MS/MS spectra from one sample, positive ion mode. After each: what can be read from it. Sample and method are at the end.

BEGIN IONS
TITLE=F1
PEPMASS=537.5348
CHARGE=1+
282.2787 100 C18H36NO+
281.2952 32 C18H37N2+
299.3054 19 C18H39N2O+
283.2801 3
END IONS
[M+H]+ of C34H68N2O2; probably N-[2-(hexadecanoylamino)ethyl]hexadecanamide, CCCCCCCCCCCCCCCC(=O)NCCNC(=O)CCCCCCCCCCCCCCC or a near isomer. Class: Fatty Acyls. Confidence 0.73. Observed at 11.7 min.
Candidates for C34H68N2O2 [M+H]+, with the chance of each: N-[2-(hexadecanoylamino)ethyl]hexadecanamide, CCCCCCCCCCCCCCCC(=O)NCCNC(=O)CCCCCCCCCCCCCCC, p=0.73 | 2-hexyl-N-[2-(2-hexyldecanoylamino)ethyl]decanamide, CCCCCCCCC(CCCCCC)C(=O)NCCNC(=O)C(CCCCCC)CCCCCCCC, p=0.04 | not listed, p=0.23

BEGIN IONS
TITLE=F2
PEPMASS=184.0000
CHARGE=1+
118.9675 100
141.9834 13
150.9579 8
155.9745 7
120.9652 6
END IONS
Reads as inorganic or metal-containing ion. Confidence 0.80. Observed at 11.8 min.

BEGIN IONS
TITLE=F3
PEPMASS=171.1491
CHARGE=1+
89.0710 100 C3H9N2O+
171.1495 99 C9H19N2O+ (precursor)
72.0448 66 C3H6NO+
116.9720 44
83.0856 11 C6H11+
72.9373 10
147.9444 8
139.9882 8
115.8663 6
142.8281 6
67.0900 5
END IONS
Tentatively 3-Cyclohexyl-1,1-dimethylurea, CN(C)C(=O)NC1CCCCC1 (C9H18N2O, [M+H]+). Confidence 0.57. Observed at 11.7 min.
Candidates for C9H18N2O [M+H]+, with the chance of each: 3-Cyclohexyl-1,1-dimethylurea, CN(C)C(=O)NC1CCCCC1, p=0.57 | not listed, p=0.43

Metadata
Source: Mus musculus
MS platform: Q Exactive
Sample metadata: social defeat: SD; strain: C57BL/6N; treatment: vehicle (borate-buffered saline); time: day -1; material: feces; latitude and longitude as deposited: 40.10 N, 107.25 W; setting: normal light:dark cycle; method: C18 reverse phase, positive mode, Q Exactive
Dataset: ONR Primary - Stool
Keywords: GNPS, stool, sleep, metabolomics
